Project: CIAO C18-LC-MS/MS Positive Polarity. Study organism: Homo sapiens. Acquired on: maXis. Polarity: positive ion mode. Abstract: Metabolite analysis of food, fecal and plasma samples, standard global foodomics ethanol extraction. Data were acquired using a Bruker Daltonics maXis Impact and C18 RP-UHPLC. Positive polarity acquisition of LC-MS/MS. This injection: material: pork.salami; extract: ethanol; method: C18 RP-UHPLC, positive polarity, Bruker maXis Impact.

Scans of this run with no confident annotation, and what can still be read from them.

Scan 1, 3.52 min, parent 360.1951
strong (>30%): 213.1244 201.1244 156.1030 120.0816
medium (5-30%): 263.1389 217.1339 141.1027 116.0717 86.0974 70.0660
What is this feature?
[M+H]+ of C19H25N3O4; probably Phe-Pro-Pro, NC(Cc1ccccc1)C(=O)N1CCCC1C(=O)N1CCCC1C(=O)O or a near isomer.
Peaks:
  217.1339 C13H17N2O+
  213.1244 C10H17N2O3+
  201.1244 C9H17N2O3+
  156.1030 C8H14NO2+
  141.1027 C7H13N2O+
  120.0816 C8H10N+
  116.0717 C5H10NO2+
  86.0974 C5H12N+
  70.0660 C4H8N+
Ranked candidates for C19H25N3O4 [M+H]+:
  77% Phe-Pro-Pro, NC(Cc1ccccc1)C(=O)N1CCCC1C(=O)N1CCCC1C(=O)O
  23% something else

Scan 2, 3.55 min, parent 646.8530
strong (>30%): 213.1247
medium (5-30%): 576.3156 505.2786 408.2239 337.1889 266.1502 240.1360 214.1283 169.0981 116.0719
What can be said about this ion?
Small ions: 116.0719 C5H10NO2+.

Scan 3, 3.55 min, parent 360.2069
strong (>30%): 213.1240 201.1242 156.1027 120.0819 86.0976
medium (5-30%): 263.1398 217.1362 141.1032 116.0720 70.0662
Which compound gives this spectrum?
Small ions: 120.0819 C8H10N+, 116.0720 C5H10NO2+, 86.0976 C5H12N+, 70.0662 C4H8N+. Formula candidates: C16H31N3O4P+, score 0.14.

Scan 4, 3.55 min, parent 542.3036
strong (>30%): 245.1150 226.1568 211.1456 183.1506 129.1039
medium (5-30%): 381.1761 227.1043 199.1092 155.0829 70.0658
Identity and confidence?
Small ions: 129.1039 C6H13N2O+, 70.0658 C4H8N+.

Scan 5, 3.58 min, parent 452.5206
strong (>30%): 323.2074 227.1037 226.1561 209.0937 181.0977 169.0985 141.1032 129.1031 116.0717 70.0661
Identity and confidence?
Small ions: 116.0717 C5H10NO2+, 70.0661 C4H8N+.

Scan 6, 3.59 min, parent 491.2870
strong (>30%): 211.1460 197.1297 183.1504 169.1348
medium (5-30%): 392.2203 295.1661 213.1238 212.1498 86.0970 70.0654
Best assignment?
C25H39N4O6+; most likely C25H38N4O6 as [M+H]+. No structure assigned.
Peaks:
  392.2203 C20H30N3O5+
  295.1661 C15H23N2O4+
  213.1238 C10H17N2O3+
  211.1460 C11H19N2O2+
  197.1297 C10H17N2O2+
  183.1504 C10H19N2O+
  169.1348 C9H17N2O+
  86.0970 C5H12N+
  70.0654 C4H8N+

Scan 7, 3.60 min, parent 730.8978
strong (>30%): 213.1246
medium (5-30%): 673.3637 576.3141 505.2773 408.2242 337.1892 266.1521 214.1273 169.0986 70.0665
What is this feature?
Small ions: 70.0665 C4H8N+.

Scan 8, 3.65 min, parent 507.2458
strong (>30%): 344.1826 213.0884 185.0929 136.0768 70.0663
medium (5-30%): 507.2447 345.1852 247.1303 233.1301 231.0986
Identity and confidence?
Small ions: 70.0663 C4H8N+.
